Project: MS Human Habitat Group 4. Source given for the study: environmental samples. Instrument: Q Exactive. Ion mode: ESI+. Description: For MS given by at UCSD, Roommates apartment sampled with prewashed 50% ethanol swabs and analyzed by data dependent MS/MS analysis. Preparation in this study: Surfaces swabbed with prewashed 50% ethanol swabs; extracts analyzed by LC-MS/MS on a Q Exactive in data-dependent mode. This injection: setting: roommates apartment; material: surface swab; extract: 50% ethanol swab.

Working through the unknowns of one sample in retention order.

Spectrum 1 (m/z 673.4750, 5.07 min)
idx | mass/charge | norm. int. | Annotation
1 | 85.1016 | 0.151 | C6H13+
2 | 87.0445 | 0.118 | C4H7O2+
3 | 89.0601 | 1.000 | C4H9O2+
4 | 90.0634 | 0.040 | 
5 | 95.0859 | 0.036 | 
6 | 107.0857 | 0.035 | 
7 | 117.0911 | 0.078 | C6H13O2+
8 | 125.0960 | 0.035 | 
9 | 133.0859 | 0.497 | 
10 | 177.1119 | 0.137 | C8H17O4+
11 | 199.1690 | 0.979 | C12H23O2+
12 | 200.1724 | 0.079 | 
13 | 215.2000 | 0.033 | 
14 | 227.1268 | 0.038 | 
Which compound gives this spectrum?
Best ion formula, uncertain: C33H69O13+. A better scan would help confirm this. (p = 0.71).
Candidates for C33H68O13 [M+H]+, with the chance of each: CCCCCCCCCOCCOCCOCCOCCOCCOCCOCCOCCOCCOCCOCCOCCO (26%) | not listed (74%)

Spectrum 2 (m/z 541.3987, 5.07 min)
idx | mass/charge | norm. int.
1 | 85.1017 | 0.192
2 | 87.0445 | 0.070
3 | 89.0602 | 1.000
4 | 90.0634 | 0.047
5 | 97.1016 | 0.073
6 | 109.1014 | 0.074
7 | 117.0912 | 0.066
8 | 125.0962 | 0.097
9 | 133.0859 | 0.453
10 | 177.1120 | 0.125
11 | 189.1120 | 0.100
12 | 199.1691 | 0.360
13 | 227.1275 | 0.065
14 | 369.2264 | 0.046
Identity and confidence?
By mass alone: 125.0962 C8H13O+, 117.0912 C6H13O2+, 109.1014 C8H13+, 97.1016 C7H13+, 89.0602 C4H9O2+, 87.0445 C4H7O2+, 85.1017 C6H13+. Commonly read as 89.0602 (polyethylene glycol unit), though other structures fit.

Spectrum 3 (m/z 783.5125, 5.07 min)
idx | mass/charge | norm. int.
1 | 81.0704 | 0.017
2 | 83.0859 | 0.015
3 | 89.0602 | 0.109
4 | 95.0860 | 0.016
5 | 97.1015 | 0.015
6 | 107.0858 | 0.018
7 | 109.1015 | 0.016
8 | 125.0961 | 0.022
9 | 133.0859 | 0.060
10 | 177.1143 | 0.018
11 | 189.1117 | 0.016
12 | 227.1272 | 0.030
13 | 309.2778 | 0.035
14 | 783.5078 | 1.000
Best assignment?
By mass alone: 125.0961 C8H13O+, 109.1015 C8H13+, 107.0858 C8H11+, 97.1015 C7H13+, 95.0860 C7H11+, 89.0602 C4H9O2+, 83.0859 C6H11+, 81.0704 C6H9+. Commonly read as 89.0602 (polyethylene glycol unit), though other structures fit.

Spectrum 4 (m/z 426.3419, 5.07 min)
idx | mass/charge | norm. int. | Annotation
1 | 85.1017 | 0.191 | C6H13+
2 | 89.0602 | 1.000 | C4H9O2+
3 | 90.0634 | 0.049 | 
4 | 117.0912 | 0.031 | 
5 | 127.1482 | 0.036 | 
6 | 133.0859 | 0.500 | 
7 | 134.0892 | 0.037 | 
8 | 171.1740 | 0.037 | 
9 | 177.1120 | 0.159 | C8H17O4+
10 | 215.2003 | 0.086 | C13H27O2+
11 | 259.2265 | 0.039 | 
12 | 283.1747 | 0.146 | C12H27O7+
13 | 409.3153 | 0.200 | C21H45O7+ (NH3 lost)
14 | 410.3185 | 0.056 | 
What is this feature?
Tentatively CCCCCCCCCOCCOCCOCCOCCOCCOCCO (C21H44O7, [M+NH4]+). Likely class: Organooxygen compounds. (p = 0.66).
Candidates for C21H44O7 [M+NH4]+, with the chance of each: CCCCCCCCCOCCOCCOCCOCCOCCOCCO (66%) | not listed (34%)

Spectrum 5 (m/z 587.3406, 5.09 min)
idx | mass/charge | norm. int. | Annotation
1 | 89.0601 | 0.284 | C4H9O2+
2 | 97.1015 | 0.418 | C7H13+
3 | 109.1014 | 0.308 | C8H13+
4 | 125.0961 | 0.678 | C8H13O+
5 | 133.0859 | 0.161 | 
6 | 171.1013 | 0.153 | C9H15O3+
7 | 189.1119 | 0.659 | C9H17O4+
8 | 199.1691 | 1.000 | C12H23O2+
9 | 200.1724 | 0.233 | 
10 | 227.1274 | 0.938 | C12H19O4+
11 | 397.2215 | 0.264 | C21H33O7+
12 | 399.2370 | 0.495 | C21H35O7+
13 | 415.2320 | 0.211 | C21H35O8+
14 | 569.3304 | 0.197 | C30H49O10+ (H2O lost)
Annotation?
Best ion formula, uncertain: C30H51O11+.

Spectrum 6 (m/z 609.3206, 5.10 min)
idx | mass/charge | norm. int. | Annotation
1 | 89.0601 | 0.128 | C4H9O2+
2 | 97.1015 | 0.058 | C7H13+
3 | 107.0858 | 0.039 | C8H11+
4 | 109.1014 | 0.064 | C8H13+
5 | 125.0962 | 0.089 | C8H13O+
6 | 133.0859 | 0.078 | 
7 | 189.1120 | 0.062 | C9H17O4+
8 | 195.0990 | 0.107 | C9H16NaO3+
9 | 211.0938 | 0.137 | C9H16NaO4+
10 | 227.1274 | 0.121 | C12H19O4+
11 | 421.2190 | 0.193 | C21H34NaO7+
12 | 422.2226 | 0.054 | 
13 | 437.2133 | 0.103 | C21H34NaO8+
14 | 609.3229 | 1.000 | C30H50NaO11+ precursor
What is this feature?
Best ion formula, uncertain: C30H50NaO11+.

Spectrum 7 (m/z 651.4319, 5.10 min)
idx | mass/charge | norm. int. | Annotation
1 | 87.0446 | 0.043 | C4H7O2+
2 | 89.0602 | 0.188 | C4H9O2+
3 | 95.0859 | 0.027 | C7H11+
4 | 107.0858 | 0.025 | C8H11+
5 | 109.1013 | 0.024 | C8H13+
6 | 125.0961 | 0.031 | C8H13O+
7 | 133.0859 | 0.104 | 
8 | 177.1122 | 0.027 | C8H17O4+
9 | 184.0733 | 0.023 | 
10 | 227.1269 | 0.027 | C12H19O4+
11 | 309.2779 | 0.044 | 
12 | 337.1041 | 0.290 | 
13 | 338.1074 | 0.072 | 
14 | 651.4290 | 1.000 | C31H64NaO12+ precursor
Which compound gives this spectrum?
Best ion formula, uncertain: C31H64NaO12+. This ion alone may not settle the call. (p = 0.72)

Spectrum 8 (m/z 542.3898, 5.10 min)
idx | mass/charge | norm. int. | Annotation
1 | 81.0704 | 0.020 | 
2 | 85.1017 | 0.027 | 
3 | 87.0445 | 0.025 | 
4 | 89.0602 | 0.199 | C4H9O2+ from *CCOCCO
5 | 95.0859 | 0.028 | 
6 | 97.1015 | 0.018 | 
7 | 104.1073 | 0.032 | 
8 | 109.1013 | 0.017 | 
9 | 125.0961 | 0.024 | 
10 | 133.0859 | 0.110 | 
11 | 177.1122 | 0.033 | 
12 | 189.1119 | 0.018 | 
13 | 199.1691 | 1.000 | C12H23O2+ from *CCOC(=O)CCCCCCCCC
14 | 200.1724 | 0.153 | 
What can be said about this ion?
[M+NH4]+ of C26H52O10, probably CCCCCCCCCC(=O)OCCOCCOCCOCCOCCOCCOCCOCCO. (p = 0.71).
Candidates for C26H52O10 [M+NH4]+, with the chance of each: CCCCCCCCCC(=O)OCCOCCOCCOCCOCCOCCOCCOCCO (71%) | not listed (29%)

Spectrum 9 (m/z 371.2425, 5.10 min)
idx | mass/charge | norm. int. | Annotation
1 | 81.0704 | 0.137 | C6H9+
2 | 83.0861 | 0.212 | C6H11+
3 | 95.0860 | 0.089 | C7H11+
4 | 97.1016 | 0.404 | C7H13+
5 | 107.0858 | 0.154 | C8H11+
6 | 109.1014 | 0.170 | C8H13+
7 | 125.0962 | 0.507 | C8H13O+
8 | 127.1118 | 0.297 | C8H15O+
9 | 175.0964 | 0.109 | C8H15O4+
10 | 189.1119 | 0.386 | C9H17O4+
11 | 227.1273 | 0.150 | C12H19O4+
12 | 268.2631 | 1.000 | 
13 | 269.2664 | 0.248 | 
14 | 371.2415 | 0.722 | C20H35O6+ precursor
What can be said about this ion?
Ion C20H35O6+, likely [M+H]+ of C20H34O6; structure open. (p = 0.81)

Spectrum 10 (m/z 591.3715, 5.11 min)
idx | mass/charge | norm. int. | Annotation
1 | 81.0704 | 0.031 | C6H9+
2 | 87.0445 | 0.037 | C4H7O2+
3 | 89.0602 | 0.141 | C4H9O2+
4 | 95.0859 | 0.037 | C7H11+
5 | 97.1015 | 0.048 | C7H13+
6 | 107.0858 | 0.035 | C8H11+
7 | 109.1015 | 0.037 | C8H13+
8 | 125.0961 | 0.085 | C8H13O+
9 | 133.0858 | 0.081 | 
10 | 189.1118 | 0.071 | C9H17O4+
11 | 227.1272 | 0.083 | C12H19O4+
12 | 245.1375 | 0.032 | C12H21O5+
13 | 309.2783 | 0.027 | C20H37O2+
14 | 591.3715 | 1.000 | C28H56NaO11+ precursor
What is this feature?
Tentatively CCCCCCCCCC(=O)OCCOCCOCCOCCOCCOCCOCCOCCOCCO (C28H56O11, [M+Na]+). This ion alone may not settle the call. (p = 0.56)

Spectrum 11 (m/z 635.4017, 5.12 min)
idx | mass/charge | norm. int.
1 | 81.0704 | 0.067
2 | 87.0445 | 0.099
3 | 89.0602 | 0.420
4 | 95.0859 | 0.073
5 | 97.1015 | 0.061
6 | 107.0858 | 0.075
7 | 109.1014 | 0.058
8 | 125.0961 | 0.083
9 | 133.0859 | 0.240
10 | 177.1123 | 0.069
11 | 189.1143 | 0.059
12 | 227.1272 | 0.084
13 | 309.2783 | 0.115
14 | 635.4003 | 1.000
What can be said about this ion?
By mass alone: 125.0961 C8H13O+, 109.1014 C8H13+, 107.0858 C8H11+, 97.1015 C7H13+, 95.0859 C7H11+, 89.0602 C4H9O2+, 87.0445 C4H7O2+, 81.0704 C6H9+. Commonly read as 89.0602 (polyethylene glycol unit), though other structures fit. Candidate ion formulas, none certain: C32H59O12+ (92% of fragment height).

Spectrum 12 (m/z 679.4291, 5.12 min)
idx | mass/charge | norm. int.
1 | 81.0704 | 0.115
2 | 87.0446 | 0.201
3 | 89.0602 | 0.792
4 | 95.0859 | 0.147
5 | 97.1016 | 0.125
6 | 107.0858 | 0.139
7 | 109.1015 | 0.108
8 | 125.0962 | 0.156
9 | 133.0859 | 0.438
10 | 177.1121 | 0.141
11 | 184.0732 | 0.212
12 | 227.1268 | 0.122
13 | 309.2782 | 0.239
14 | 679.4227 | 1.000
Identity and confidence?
By mass alone: 125.0962 C8H13O+, 109.1015 C8H13+, 107.0858 C8H11+, 97.1016 C7H13+, 95.0859 C7H11+, 89.0602 C4H9O2+, 87.0446 C4H7O2+, 81.0704 C6H9+. Commonly read as 89.0602 (polyethylene glycol unit), though other structures fit.

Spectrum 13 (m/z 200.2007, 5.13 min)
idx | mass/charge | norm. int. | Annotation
1 | 81.0704 | 0.010 | C6H9+
2 | 83.0860 | 0.013 | C6H11+
3 | 88.0762 | 0.127 | C4H10NO+
4 | 95.0859 | 0.012 | C7H11+
5 | 97.1017 | 0.008 | C7H13+
6 | 100.0760 | 0.010 | C5H10NO+
7 | 102.0917 | 0.080 | C5H12NO+ (C7H14 lost)
8 | 103.0950 | 0.006 | 
9 | 109.1014 | 0.011 | C8H13+ (C4H13NO lost)
10 | 111.0818 | 0.006 | 
11 | 116.1072 | 0.024 | C6H14NO+ (C6H12 lost)
12 | 127.1116 | 0.009 | C8H15O+ (C4H11N lost)
13 | 130.1225 | 0.008 | C7H16NO+ (C5H10 lost)
14 | 200.2007 | 1.000 | C12H26NO+ precursor
Which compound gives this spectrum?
[M+H]+ of C12H25NO; probably Dodecanamide, CCCCCCCCCCCC(N)=O or a near isomer. (p = 0.74).
Candidates for C12H25NO [M+H]+, with the chance of each: Dodecanamide, CCCCCCCCCCCC(N)=O (74%) | not listed (26%)

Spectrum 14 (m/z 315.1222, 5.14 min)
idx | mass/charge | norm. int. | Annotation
1 | 95.0495 | 0.012 | 
2 | 105.0338 | 0.189 | C7H5O+
3 | 106.0371 | 0.017 | 
4 | 149.0596 | 1.000 | C9H9O2+
5 | 150.0629 | 0.122 | 
6 | 187.1115 | 0.091 | C13H15O+
7 | 188.1148 | 0.016 | 
Identity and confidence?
[M+H]+ of C18H18O5; probably Diethylene glycol dibenzoate, O=C(OCCOCCOC(=O)c1ccccc1)c1ccccc1 or a near isomer. (p = 0.89).
Candidates for C18H18O5 [M+H]+, with the chance of each: Diethylene glycol dibenzoate, O=C(OCCOCCOC(=O)c1ccccc1)c1ccccc1 (42%) | not listed (58%)

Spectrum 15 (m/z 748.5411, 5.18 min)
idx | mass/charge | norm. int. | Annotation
1 | 85.1017 | 0.219 | C6H13+
2 | 87.0445 | 0.124 | C4H7O2+
3 | 89.0602 | 1.000 | C4H9O2+
4 | 90.0634 | 0.043 | 
5 | 117.0912 | 0.102 | C6H13O2+
6 | 131.0703 | 0.035 | 
7 | 133.0859 | 0.539 | 
8 | 134.0892 | 0.035 | 
9 | 141.1636 | 0.041 | C10H21+
10 | 177.1120 | 0.176 | C8H17O4+
11 | 185.1898 | 0.035 | 
12 | 221.1380 | 0.038 | 
13 | 229.2160 | 0.065 | C14H29O2+
14 | 273.2420 | 0.045 | C16H33O3+
What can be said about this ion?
[M+NH4]+ of C36H74O14; a weak lead is CCCCCCCCCCOCCOCCOCCOCCOCCOCCOCCOCCOCCOCCOCCOCCOCCO or something close to it. Likely class: Organooxygen compounds. (p = 0.58).
Candidates for C36H74O14 [M+NH4]+, with the chance of each: CCCCCCCCCCOCCOCCOCCOCCOCCOCCOCCOCCOCCOCCOCCOCCOCCO (58%) | not listed (42%)

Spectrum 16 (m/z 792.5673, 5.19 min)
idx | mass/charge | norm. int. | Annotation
1 | 85.1017 | 0.221 | C6H13+
2 | 87.0446 | 0.134 | C4H7O2+
3 | 89.0602 | 1.000 | C4H9O2+
4 | 90.0634 | 0.044 | 
5 | 117.0911 | 0.103 | C6H13O2+
6 | 131.0703 | 0.041 | C6H11O3+
7 | 133.0859 | 0.507 | 
8 | 134.0891 | 0.033 | 
9 | 141.1636 | 0.035 | 
10 | 177.1119 | 0.172 | C8H17O4+
11 | 185.1898 | 0.033 | 
12 | 221.1379 | 0.034 | 
13 | 229.2159 | 0.064 | C14H29O2+
14 | 273.2418 | 0.038 | 
What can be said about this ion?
[M+NH4]+ of C38H78O15; a weak lead is CCCCCCCCCCOCCOCCOCCOCCOCCOCCOCCOCCOCCOCCOCCOCCOCCOCCO or something close to it. (p = 0.69).
Candidates for C38H78O15 [M+NH4]+, with the chance of each: CCCCCCCCCCOCCOCCOCCOCCOCCOCCOCCOCCOCCOCCOCCOCCOCCOCCO (69%) | not listed (31%)

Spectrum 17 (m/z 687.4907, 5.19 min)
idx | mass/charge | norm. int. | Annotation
1 | 83.0861 | 0.035 | 
2 | 85.1017 | 0.224 | C6H13+
3 | 87.0445 | 0.121 | C4H7O2+
4 | 89.0602 | 1.000 | C4H9O2+
5 | 90.0634 | 0.047 | 
6 | 97.1016 | 0.022 | 
7 | 117.0912 | 0.085 | C6H13O2+
8 | 131.0703 | 0.033 | 
9 | 133.0859 | 0.482 | 
10 | 134.0893 | 0.033 | 
11 | 141.1636 | 0.030 | 
12 | 177.1119 | 0.117 | C8H17O4+
13 | 185.1896 | 0.025 | 
14 | 229.2158 | 0.030 | 
What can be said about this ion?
[M+H]+ of C34H70O13; a weak lead is CCCCCCCCCCOCCOCCOCCOCCOCCOCCOCCOCCOCCOCCOCCOCCO or something close to it. (p = 0.69).
Candidates for C34H70O13 [M+H]+, with the chance of each: CCCCCCCCCCOCCOCCOCCOCCOCCOCCOCCOCCOCCOCCOCCOCCO (69%) | not listed (31%)

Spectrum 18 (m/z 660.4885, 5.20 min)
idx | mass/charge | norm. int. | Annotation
1 | 85.1017 | 0.220 | C6H13+
2 | 87.0445 | 0.092 | C4H7O2+
3 | 89.0602 | 1.000 | C4H9O2+
4 | 90.0635 | 0.045 | 
5 | 117.0911 | 0.085 | C6H13O2+
6 | 133.0859 | 0.537 | 
7 | 134.0892 | 0.038 | 
8 | 141.1636 | 0.036 | 
9 | 177.1119 | 0.184 | C8H17O4+
10 | 185.1897 | 0.035 | 
11 | 221.1379 | 0.038 | 
12 | 229.2159 | 0.075 | C14H29O2+
13 | 273.2419 | 0.052 | C16H33O3+
14 | 643.4618 | 0.042 | C32H67O12+ (NH3 lost)
Best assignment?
[M+NH4]+ of C32H66O12; a weak lead is CCCCCCCCCCOCCOCCOCCOCCOCCOCCOCCOCCOCCOCCOCCO or something close to it. (p = 0.58).
Candidates for C32H66O12 [M+NH4]+, with the chance of each: CCCCCCCCCCOCCOCCOCCOCCOCCOCCOCCOCCOCCOCCOCCO (58%) | not listed (42%)

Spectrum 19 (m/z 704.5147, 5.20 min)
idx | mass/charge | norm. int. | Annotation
1 | 85.1017 | 0.221 | C6H13+
2 | 87.0445 | 0.105 | C4H7O2+
3 | 89.0602 | 1.000 | C4H9O2+
4 | 90.0635 | 0.043 | 
5 | 117.0912 | 0.102 | C6H13O2+
6 | 133.0859 | 0.543 | 
7 | 134.0892 | 0.039 | 
8 | 141.1636 | 0.039 | 
9 | 177.1120 | 0.177 | C8H17O4+
10 | 185.1898 | 0.036 | 
11 | 221.1381 | 0.037 | 
12 | 229.2160 | 0.074 | C14H29O2+
13 | 273.2420 | 0.045 | C16H33O3+
14 | 704.5142 | 0.037 | C34H74NO13+ precursor
What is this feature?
[M+NH4]+ of C34H70O13; a weak lead is CCCCCCCCCCOCCOCCOCCOCCOCCOCCOCCOCCOCCOCCOCCOCCO or something close to it. Likely class: Organooxygen compounds. (p = 0.54).
Candidates for C34H70O13 [M+NH4]+, with the chance of each: CCCCCCCCCCOCCOCCOCCOCCOCCOCCOCCOCCOCCOCCOCCOCCO (54%) | not listed (46%)

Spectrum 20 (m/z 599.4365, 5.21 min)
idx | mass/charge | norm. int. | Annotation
1 | 83.0860 | 0.033 | 
2 | 85.1016 | 0.232 | C6H13+
3 | 87.0445 | 0.088 | C4H7O2+
4 | 89.0601 | 1.000 | C4H9O2+
5 | 90.0634 | 0.046 | 
6 | 99.1171 | 0.021 | 
7 | 117.0911 | 0.069 | C6H13O2+
8 | 131.0702 | 0.025 | 
9 | 133.0858 | 0.478 | 
10 | 134.0891 | 0.030 | 
11 | 141.1635 | 0.031 | 
12 | 177.1119 | 0.125 | C8H17O4+
13 | 185.1900 | 0.026 | 
14 | 229.2159 | 0.031 | 
Which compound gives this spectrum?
[M+H]+ of C30H62O11; a weak lead is CCCCCCCCCCOCCOCCOCCOCCOCCOCCOCCOCCOCCOCCO or something close to it. (p = 0.58).
Candidates for C30H62O11 [M+H]+, with the chance of each: CCCCCCCCCCOCCOCCOCCOCCOCCOCCOCCOCCOCCOCCO (58%) | CCCCCCC(CCC)OCCOCCOCCOCCOCCOCCOCCOCCOCCOCCO (3%) | not listed (39%)

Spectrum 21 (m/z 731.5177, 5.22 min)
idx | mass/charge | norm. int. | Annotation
1 | 83.0860 | 0.043 | C6H11+
2 | 85.1017 | 0.203 | C6H13+
3 | 87.0445 | 0.141 | C4H7O2+
4 | 89.0602 | 1.000 | C4H9O2+
5 | 90.0635 | 0.047 | 
6 | 97.1015 | 0.036 | 
7 | 117.0911 | 0.096 | C6H13O2+
8 | 125.0961 | 0.038 | 
9 | 131.0703 | 0.036 | 
10 | 133.0859 | 0.489 | 
11 | 177.1120 | 0.129 | C8H17O4+
12 | 213.1843 | 0.039 | 
13 | 227.1272 | 0.044 | C12H19O4+
14 | 309.2785 | 0.035 | 
What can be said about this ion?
Best ion formula, uncertain: C36H75O14+. A better scan would help confirm this. (p = 0.80)

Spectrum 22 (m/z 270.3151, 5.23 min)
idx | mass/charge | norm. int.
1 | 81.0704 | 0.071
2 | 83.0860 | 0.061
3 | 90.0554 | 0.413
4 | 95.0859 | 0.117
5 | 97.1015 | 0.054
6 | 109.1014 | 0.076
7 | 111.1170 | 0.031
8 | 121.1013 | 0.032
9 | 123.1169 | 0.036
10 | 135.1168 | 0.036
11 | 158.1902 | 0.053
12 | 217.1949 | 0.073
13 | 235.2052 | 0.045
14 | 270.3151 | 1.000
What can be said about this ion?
The ion is C18H40N+. A better scan would help confirm this.

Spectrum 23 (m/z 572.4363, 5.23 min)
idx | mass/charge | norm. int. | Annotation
1 | 85.1017 | 0.240 | C6H13+
2 | 87.0445 | 0.064 | C4H7O2+
3 | 89.0602 | 1.000 | C4H9O2+
4 | 90.0635 | 0.049 | 
5 | 117.0911 | 0.071 | C6H13O2+
6 | 133.0859 | 0.550 | 
7 | 134.0893 | 0.041 | 
8 | 141.1636 | 0.042 | C10H21+
9 | 177.1120 | 0.187 | C8H17O4+
10 | 185.1897 | 0.038 | 
11 | 221.1381 | 0.034 | 
12 | 229.2160 | 0.077 | C14H29O2+
13 | 273.2418 | 0.047 | C16H33O3+
14 | 555.4097 | 0.067 | C28H59O10+ (NH3 lost)
Identity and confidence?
[M+NH4]+ of C28H58O10; a weak lead is CCCCCCCCCCOCCOCCOCCOCCOCCOCCOCCOCCOCCO or something close to it. (p = 0.52).
Candidates for C28H58O10 [M+NH4]+, with the chance of each: CCCCCCCCCCOCCOCCOCCOCCOCCOCCOCCOCCOCCO (52%) | CC(C)CCCCCCCOCCOCCOCCOCCOCCOCCOCCOCCOCCO (4%) | not listed (44%)

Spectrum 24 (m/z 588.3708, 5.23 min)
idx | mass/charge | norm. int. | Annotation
1 | 87.0445 | 0.219 | C4H7O2+
2 | 89.0602 | 1.000 | C4H9O2+
3 | 97.1015 | 0.302 | C7H13+
4 | 109.1014 | 0.654 | C8H13+
5 | 125.0961 | 0.462 | C8H13O+
6 | 133.0859 | 0.547 | 
7 | 173.1171 | 0.222 | C9H17O3+
8 | 189.1119 | 0.450 | C9H17O4+
9 | 227.1274 | 0.859 | C12H19O4+
10 | 381.2266 | 0.252 | C21H33O6+
11 | 383.2424 | 0.366 | C21H35O6+
12 | 399.2371 | 0.695 | C21H35O7+
13 | 400.2408 | 0.199 | 
14 | 553.3362 | 0.278 | C30H49O9+ (H2O + NH3 lost)
What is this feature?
Best ion formula, uncertain: C30H54NO10+.

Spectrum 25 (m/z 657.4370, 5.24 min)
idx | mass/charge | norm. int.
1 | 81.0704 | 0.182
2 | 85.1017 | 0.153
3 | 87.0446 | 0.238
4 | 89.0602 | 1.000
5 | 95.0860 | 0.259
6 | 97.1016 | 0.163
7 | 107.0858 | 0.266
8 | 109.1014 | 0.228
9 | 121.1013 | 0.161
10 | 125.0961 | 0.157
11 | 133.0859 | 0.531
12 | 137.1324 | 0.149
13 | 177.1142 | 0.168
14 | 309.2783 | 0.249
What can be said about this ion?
By mass alone: 137.1324 C10H17+, 125.0961 C8H13O+, 121.1013 C9H13+, 109.1014 C8H13+, 107.0858 C8H11+, 97.1016 C7H13+, 95.0860 C7H11+, 89.0602 C4H9O2+, 87.0446 C4H7O2+, 85.1017 C6H13+, 81.0704 C6H9+. Commonly read as 89.0602 (polyethylene glycol unit), though other structures fit.

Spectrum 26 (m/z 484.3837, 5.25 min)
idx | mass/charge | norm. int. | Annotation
1 | 85.1017 | 0.226 | C6H13+
2 | 89.0602 | 1.000 | C4H9O2+
3 | 90.0634 | 0.049 | 
4 | 117.0912 | 0.048 | C6H13O2+
5 | 133.0859 | 0.548 | 
6 | 134.0893 | 0.042 | 
7 | 177.1120 | 0.180 | C8H17O4+
8 | 185.1897 | 0.036 | 
9 | 221.1379 | 0.037 | 
10 | 229.2159 | 0.080 | C14H29O2+
11 | 273.2421 | 0.050 | 
12 | 327.2007 | 0.103 | C14H31O8+
13 | 467.3573 | 0.156 | C24H51O8+ (NH3 lost)
14 | 468.3604 | 0.049 | 
Which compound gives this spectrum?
[M+NH4]+ of C24H50O8; a weak lead is CCCCCCCCCCOCCOCCOCCOCCOCCOCCOCCO or something close to it. (p = 0.66).
Candidates for C24H50O8 [M+NH4]+, with the chance of each: CCCCCCCCCCOCCOCCOCCOCCOCCOCCOCCO (66%) | not listed (34%)

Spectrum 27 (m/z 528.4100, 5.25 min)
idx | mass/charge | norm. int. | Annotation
1 | 85.1017 | 0.218 | C6H13+
2 | 87.0445 | 0.051 | C4H7O2+
3 | 89.0602 | 1.000 | C4H9O2+
4 | 90.0634 | 0.049 | 
5 | 117.0912 | 0.061 | C6H13O2+
6 | 133.0859 | 0.580 | 
7 | 177.1119 | 0.197 | C8H17O4+
8 | 185.1898 | 0.039 | 
9 | 221.1383 | 0.041 | C10H21O5+
10 | 229.2159 | 0.085 | C14H29O2+
11 | 273.2419 | 0.059 | C16H33O3+
12 | 371.2271 | 0.072 | C16H35O9+
13 | 511.3837 | 0.109 | C26H55O9+ (NH3 lost)
14 | 512.3866 | 0.045 | 
Which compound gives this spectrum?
[M+NH4]+ of C26H54O9; a weak lead is CCCCCCCCCCOCCOCCOCCOCCOCCOCCOCCOCCO or something close to it. Likely class: Organooxygen compounds. (p = 0.69).
Candidates for C26H54O9 [M+NH4]+, with the chance of each: CCCCCCCCCCOCCOCCOCCOCCOCCOCCOCCOCCO (69%) | not listed (31%)

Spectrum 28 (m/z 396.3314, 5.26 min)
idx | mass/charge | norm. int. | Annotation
1 | 83.0860 | 0.035 | 
2 | 85.1017 | 0.225 | C6H13+
3 | 89.0601 | 1.000 | C4H9O2+
4 | 90.0634 | 0.049 | 
5 | 133.0858 | 0.550 | 
6 | 134.0892 | 0.045 | 
7 | 151.0963 | 0.044 | C6H15O4+
8 | 177.1119 | 0.111 | C8H17O4+
9 | 195.1224 | 0.031 | 
10 | 229.2158 | 0.060 | 
11 | 239.1485 | 0.248 | C10H23O6+
12 | 240.1519 | 0.035 | 
13 | 379.3048 | 0.294 | C20H43O6+ (NH3 lost)
14 | 380.3082 | 0.089 | 
Annotation?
[M+NH4]+ of C20H42O6; a weak lead is 2-[2-[2-[2-(2-decoxyethoxy)ethoxy]ethoxy]ethoxy]ethanol, CCCCCCCCCCOCCOCCOCCOCCOCCO or something close to it. (p = 0.51).
Candidates for C20H42O6 [M+NH4]+, with the chance of each: 2-[2-[2-[2-(2-decoxyethoxy)ethoxy]ethoxy]ethoxy]ethanol, CCCCCCCCCCOCCOCCOCCOCCOCCO (51%) | CCCCC(C)CCCCOCCOCCOCCOCCOCCO (6%) | CCCCCCC(C)CCOCCOCCOCCOCCOCCO (5%) | CC(C)CCCCCCCOCCOCCOCCOCCOCCO (4%) | CCCCCC(C)CCCOCCOCCOCCOCCOCCO (4%) | not listed (30%)

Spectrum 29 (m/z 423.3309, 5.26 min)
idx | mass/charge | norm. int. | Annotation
1 | 83.0860 | 0.038 | 
2 | 85.1017 | 0.230 | C6H13+
3 | 87.0445 | 0.026 | 
4 | 89.0602 | 1.000 | C4H9O2+
5 | 90.0634 | 0.048 | 
6 | 99.1171 | 0.026 | 
7 | 133.0859 | 0.416 | 
8 | 134.0892 | 0.030 | 
9 | 141.1636 | 0.030 | 
10 | 177.1119 | 0.108 | C8H17O4+
11 | 185.1898 | 0.024 | 
12 | 229.2159 | 0.028 | 
13 | 283.1746 | 0.044 | C12H27O7+
14 | 322.3099 | 0.909 | 
Annotation?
[M+H]+ of C22H46O7; a weak lead is CCCCCCCCCCOCCOCCOCCOCCOCCOCCO or something close to it. (p = 0.53).
Candidates for C22H46O7 [M+H]+, with the chance of each: CCCCCCCCCCOCCOCCOCCOCCOCCOCCO (53%) | not listed (47%)
